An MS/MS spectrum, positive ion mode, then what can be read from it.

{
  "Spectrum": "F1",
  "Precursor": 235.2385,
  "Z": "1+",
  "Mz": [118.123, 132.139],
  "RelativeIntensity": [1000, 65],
  "ann": ["C6H16NO+", "C7H18NO+"]
}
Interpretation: Composition C12H31N2O2+; not identified further. This scan alone may not settle the call. RT = 26.5 min

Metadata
Organism: Homo sapiens
MS platform: LTQ Orbitrap Velos
Material: cells
Strain: HEK293T-ACE2
Treatment: SARS-CoV-2 infection (USA-WA1/2020)
Data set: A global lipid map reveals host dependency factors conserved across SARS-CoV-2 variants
